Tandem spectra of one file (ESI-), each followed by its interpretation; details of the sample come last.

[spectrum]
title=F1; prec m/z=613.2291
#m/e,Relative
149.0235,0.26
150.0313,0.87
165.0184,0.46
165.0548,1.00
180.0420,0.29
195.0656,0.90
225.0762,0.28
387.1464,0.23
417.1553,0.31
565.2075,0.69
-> Small ions: 150.0313 C6H4N3O2-. Energy setting: 27.5.

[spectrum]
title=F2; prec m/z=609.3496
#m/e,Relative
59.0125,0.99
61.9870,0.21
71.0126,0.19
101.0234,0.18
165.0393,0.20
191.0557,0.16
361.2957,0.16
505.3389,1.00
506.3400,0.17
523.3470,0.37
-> Best ion formula, uncertain: C29H53O13-. The call may need more than this one scan. Energy setting: 27.5.

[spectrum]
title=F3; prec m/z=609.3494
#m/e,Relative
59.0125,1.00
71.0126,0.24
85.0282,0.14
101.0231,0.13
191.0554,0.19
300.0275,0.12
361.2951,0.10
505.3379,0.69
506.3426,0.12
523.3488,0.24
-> Best ion formula, uncertain: C29H53O13-. The call may need more than this one scan. Energy setting: 27.5.

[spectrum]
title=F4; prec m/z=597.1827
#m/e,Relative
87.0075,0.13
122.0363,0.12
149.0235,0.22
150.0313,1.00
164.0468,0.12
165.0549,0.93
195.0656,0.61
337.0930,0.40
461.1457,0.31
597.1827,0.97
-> Small ions: 150.0313 C6H4N3O2-, 122.0363 C5H4N3O-. Energy setting: 27.5.

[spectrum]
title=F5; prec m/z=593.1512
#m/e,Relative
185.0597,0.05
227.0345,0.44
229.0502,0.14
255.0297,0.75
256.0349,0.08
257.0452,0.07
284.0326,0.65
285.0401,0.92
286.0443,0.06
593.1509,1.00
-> Tentatively kaempferol-3-O-rutinoside, CC1OC(OCC2OC(Oc3c(-c4ccc(O)cc4)oc4cc(O)cc(O)c4c3=O)C(O)C(O)C2O)C(O)C(O)C1O or a related isomer (C27H30O15, [M-H]-). Likely class: Flavonoids. Confidence 0.67. Energy setting: 27.5.
Ranked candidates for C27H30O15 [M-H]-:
  0.67 kaempferol-3-O-rutinoside, CC1OC(OCC2OC(Oc3c(-c4ccc(O)cc4)oc4cc(O)cc(O)c4c3=O)C(O)C(O)C2O)C(O)C(O)C1O
  0.03 Kaempferol-3-O-glucoside-3''-rhamnoside, CC1OC(OC2C(O)C(CO)OC(Oc3c(-c4ccc(O)cc4)oc4cc(O)cc(O)c4c3=O)C2O)C(O)C(O)C1O
  0.03 Kaempferol-7-O-neohesperidoside, CC1OC(OC2C(Oc3c(-c4ccc(O)cc4)oc4cc(O)cc(O)c4c3=O)OC(CO)C(O)C2O)C(O)C(O)C1O
  0.27 not listed
Peaks:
  227.0345 = C13H7O4-
  229.0502 = C13H9O4-
  257.0452 = C14H9O5-
  284.0326 = C15H8O6-•
  285.0401 = C15H9O6-
  593.1509 = C27H29O15- (precursor)

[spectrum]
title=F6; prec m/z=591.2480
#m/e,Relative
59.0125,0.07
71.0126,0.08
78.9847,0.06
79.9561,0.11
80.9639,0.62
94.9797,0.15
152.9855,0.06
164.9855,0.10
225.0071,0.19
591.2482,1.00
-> Likely formula C27H44O12S ([M-H]-, ion C27H43O12S-). Energy setting: 27.5.

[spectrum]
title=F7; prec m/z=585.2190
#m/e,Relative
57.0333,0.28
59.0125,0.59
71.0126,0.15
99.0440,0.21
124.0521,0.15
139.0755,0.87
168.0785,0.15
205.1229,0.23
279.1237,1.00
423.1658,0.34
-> Neutral losses: C6H10O5 to 423.1658. Small ions: 168.0785 C7H10N3O2-, 124.0521 C5H6N3O-. Energy setting: 27.5.

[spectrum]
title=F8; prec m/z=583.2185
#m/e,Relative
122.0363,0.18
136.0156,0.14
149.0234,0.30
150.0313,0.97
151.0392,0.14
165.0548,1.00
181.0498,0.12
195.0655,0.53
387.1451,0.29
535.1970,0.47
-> Small ions: 150.0313 C6H4N3O2-, 122.0363 C5H4N3O-. Formula candidates: C25H28FN10O6-, score 0.88. The first would be C25H29FN10O6 as [M-H]-. Energy setting: 27.5.

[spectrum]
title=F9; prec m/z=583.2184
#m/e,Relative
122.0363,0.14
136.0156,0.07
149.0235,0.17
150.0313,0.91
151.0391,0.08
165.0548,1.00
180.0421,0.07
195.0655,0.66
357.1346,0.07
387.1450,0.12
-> Small ions: 150.0313 C6H4N3O2-, 122.0363 C5H4N3O-. Energy setting: 27.5.

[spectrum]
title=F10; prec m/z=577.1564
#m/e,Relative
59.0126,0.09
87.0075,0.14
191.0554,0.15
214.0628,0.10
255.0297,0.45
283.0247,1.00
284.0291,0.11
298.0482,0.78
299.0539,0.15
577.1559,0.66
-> Likely formula C27H30O14 ([M-H]-, ion C27H29O14-). Likely class: Flavonoids. Confidence 1.00. Energy setting: 27.5.
Ranked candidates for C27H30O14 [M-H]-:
  0.10 COc1cc(O)c2c(=O)c(OC3OC(CO)C(O)C3OC3OC(C)C(O)C(O)C3O)c(-c3ccc(O)cc3)oc2c1
  0.05 COc1cc(O)c2c(=O)c(OC3OCC(O)C(O)C3OC3OC(C)C(O)C(O)C3O)c(-c3ccc(O)cc3)oc2c1
  0.85 not listed
Peaks:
  191.0554 = C7H11O6-
  214.0628 = C13H10O3-•
  298.0482 = C16H10O6-•
  577.1559 = C27H29O14- (precursor)

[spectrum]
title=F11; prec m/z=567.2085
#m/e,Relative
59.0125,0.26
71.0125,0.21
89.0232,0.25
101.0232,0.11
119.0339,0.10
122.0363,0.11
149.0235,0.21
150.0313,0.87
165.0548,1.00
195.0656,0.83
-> Small ions: 150.0313 C6H4N3O2-, 122.0363 C5H4N3O-. Energy setting: 27.5.

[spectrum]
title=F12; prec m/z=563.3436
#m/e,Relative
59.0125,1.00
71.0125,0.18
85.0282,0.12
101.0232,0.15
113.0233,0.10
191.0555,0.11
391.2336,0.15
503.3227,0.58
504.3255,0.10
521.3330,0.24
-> Neutral losses: C2H2O to 521.3330, C2H4O2 to 503.3227. Energy setting: 27.5.

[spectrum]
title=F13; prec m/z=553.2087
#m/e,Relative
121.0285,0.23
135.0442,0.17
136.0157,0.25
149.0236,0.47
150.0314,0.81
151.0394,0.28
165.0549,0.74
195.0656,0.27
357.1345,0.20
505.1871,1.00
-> Small ions: 150.0314 C6H4N3O2-. Energy setting: 27.5.

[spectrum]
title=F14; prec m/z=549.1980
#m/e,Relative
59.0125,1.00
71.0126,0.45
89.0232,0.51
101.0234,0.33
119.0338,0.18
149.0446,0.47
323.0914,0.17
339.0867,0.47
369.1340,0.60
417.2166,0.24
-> Best ion formula, uncertain: C27H33O12-. The call may need more than this one scan. Energy setting: 27.5.

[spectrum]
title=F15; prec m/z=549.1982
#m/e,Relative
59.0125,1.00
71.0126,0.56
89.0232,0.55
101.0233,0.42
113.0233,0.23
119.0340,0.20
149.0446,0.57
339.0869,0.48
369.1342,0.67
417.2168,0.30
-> Best ion formula, uncertain: C27H33O12-. The call may need more than this one scan. Energy setting: 27.5.

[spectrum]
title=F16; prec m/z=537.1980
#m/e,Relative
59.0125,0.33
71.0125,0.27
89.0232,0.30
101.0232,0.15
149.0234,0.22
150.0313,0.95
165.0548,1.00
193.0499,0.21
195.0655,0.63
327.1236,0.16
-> Small ions: 150.0313 C6H4N3O2-. Energy setting: 27.5.

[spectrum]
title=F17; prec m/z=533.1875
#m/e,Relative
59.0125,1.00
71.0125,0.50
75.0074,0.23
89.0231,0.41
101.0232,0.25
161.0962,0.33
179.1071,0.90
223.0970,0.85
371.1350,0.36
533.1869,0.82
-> Neutral losses: C6H10O5 to 371.1350. Energy setting: 27.5.

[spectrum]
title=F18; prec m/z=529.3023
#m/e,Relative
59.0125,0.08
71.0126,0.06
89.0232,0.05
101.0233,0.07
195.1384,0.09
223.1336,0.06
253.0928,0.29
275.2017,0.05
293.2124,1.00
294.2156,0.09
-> Tentatively the lipid MGMG 18:3;O (C27H46O10, [M-H]-). Confidence 0.59. Energy setting: 27.5.
Peaks:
  195.1384 = C12H19O2-
  223.1336 = C13H19O3-
  253.0928 = C9H17O8-
  275.2017 = C18H27O2-
  293.2124 = C18H29O3-

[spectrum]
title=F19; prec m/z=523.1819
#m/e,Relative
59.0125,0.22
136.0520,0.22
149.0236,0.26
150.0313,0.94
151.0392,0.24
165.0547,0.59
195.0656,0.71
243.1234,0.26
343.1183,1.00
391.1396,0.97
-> Neutral losses: C5H8O4 to 391.1396, C6H12O6 to 343.1183. Small ions: 150.0313 C6H4N3O2-. Energy setting: 27.5.

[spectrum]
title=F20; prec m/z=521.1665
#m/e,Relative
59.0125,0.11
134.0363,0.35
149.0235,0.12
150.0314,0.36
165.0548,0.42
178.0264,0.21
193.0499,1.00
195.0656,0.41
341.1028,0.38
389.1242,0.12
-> Neutral losses: C5H8O4 to 389.1242, C6H12O6 to 341.1028. Small ions: 150.0314 C6H4N3O2-. Energy setting: 27.5.

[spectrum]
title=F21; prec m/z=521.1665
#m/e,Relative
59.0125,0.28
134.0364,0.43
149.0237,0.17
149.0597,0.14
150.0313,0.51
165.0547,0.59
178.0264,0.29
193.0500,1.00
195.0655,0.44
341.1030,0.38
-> Neutral losses: C6H12O6 to 341.1030. Small ions: 150.0313 C6H4N3O2-. Energy setting: 27.5.

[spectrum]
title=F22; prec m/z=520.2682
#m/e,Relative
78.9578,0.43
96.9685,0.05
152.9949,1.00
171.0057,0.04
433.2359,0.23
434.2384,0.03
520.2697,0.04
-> Best ion formula, uncertain: C24H43NO9P-. The call may need more than this one scan. Energy setting: 27.5.

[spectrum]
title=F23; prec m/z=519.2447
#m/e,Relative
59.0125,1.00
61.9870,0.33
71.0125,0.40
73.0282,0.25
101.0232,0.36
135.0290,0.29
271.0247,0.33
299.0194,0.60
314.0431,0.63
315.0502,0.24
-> Best ion formula, uncertain: C24H39O12-. The call may need more than this one scan. Energy setting: 27.5.

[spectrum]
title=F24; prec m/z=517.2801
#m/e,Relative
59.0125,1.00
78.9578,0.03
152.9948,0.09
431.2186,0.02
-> The ion is C29H41O8-. Energy setting: 27.5.

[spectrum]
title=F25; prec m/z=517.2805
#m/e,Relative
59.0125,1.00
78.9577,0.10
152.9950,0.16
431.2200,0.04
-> The ion is C29H41O8-. Energy setting: 27.5.

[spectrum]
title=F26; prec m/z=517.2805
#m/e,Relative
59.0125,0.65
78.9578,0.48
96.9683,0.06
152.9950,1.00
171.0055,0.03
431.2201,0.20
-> The ion is C29H41O8-. Much of the strong signal is not assigned to this ion. Energy setting: 27.5.

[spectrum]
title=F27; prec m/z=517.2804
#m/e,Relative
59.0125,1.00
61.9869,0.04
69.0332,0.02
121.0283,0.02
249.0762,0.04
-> The ion is C29H41O8-. Energy setting: 27.5.

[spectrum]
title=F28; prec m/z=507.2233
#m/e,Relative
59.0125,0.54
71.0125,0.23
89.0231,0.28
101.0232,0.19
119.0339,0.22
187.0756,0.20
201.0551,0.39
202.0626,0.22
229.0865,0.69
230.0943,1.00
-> Likely formula C26H36O10 ([M-H]-, ion C26H35O10-). Energy setting: 27.5.

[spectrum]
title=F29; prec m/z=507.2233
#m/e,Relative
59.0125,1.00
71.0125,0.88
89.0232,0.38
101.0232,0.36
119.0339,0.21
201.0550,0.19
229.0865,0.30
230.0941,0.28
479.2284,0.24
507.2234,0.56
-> Likely formula C26H36O10 ([M-H]-, ion C26H35O10-). Energy setting: 27.5.

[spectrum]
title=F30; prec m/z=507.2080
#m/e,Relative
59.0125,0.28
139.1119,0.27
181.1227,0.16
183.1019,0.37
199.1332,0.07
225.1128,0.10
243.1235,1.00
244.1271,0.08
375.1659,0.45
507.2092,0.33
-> Neutral losses: C5H8O4 to 375.1659, C12H20O10 to 183.1019. Energy setting: 27.5.

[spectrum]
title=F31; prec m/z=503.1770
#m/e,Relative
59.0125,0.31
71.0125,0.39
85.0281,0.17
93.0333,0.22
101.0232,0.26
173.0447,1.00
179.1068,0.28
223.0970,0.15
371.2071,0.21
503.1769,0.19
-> Likely formula C22H32O13 ([M-H]-, ion C22H31O13-). Energy setting: 27.5.

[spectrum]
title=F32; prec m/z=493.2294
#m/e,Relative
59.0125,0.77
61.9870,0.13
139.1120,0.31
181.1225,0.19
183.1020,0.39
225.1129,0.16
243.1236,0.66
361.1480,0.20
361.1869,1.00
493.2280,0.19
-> Best ion formula, uncertain: C22H37O12-. Confidence 0.85. Energy setting: 27.5.
Peaks:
  183.1020 = C10H15O3-
  225.1129 = C12H17O4-
  243.1236 = C12H19O5-
  361.1869 = C17H29O8- (C5H8O4 lost)
  493.2280 = C22H37O12- (precursor)

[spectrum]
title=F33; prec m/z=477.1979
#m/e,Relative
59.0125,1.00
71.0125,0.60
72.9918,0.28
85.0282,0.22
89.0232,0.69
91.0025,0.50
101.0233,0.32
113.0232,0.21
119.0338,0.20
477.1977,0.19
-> Likely formula C21H34O12 ([M-H]-, ion C21H33O12-). Energy setting: 27.5.

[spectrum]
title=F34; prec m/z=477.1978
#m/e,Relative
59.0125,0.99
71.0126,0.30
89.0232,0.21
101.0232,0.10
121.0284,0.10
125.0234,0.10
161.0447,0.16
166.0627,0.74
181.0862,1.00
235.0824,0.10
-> Best ion formula, uncertain: C21H33O12-. The call may need more than this one scan. Energy setting: 27.5.

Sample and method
Organism listed for the study: Liriodendron chinense
Mass spectrometer: Q Exactive
Data set: Reference metabolome of Liriodendron chinense, several tissues, redundant spectra removed
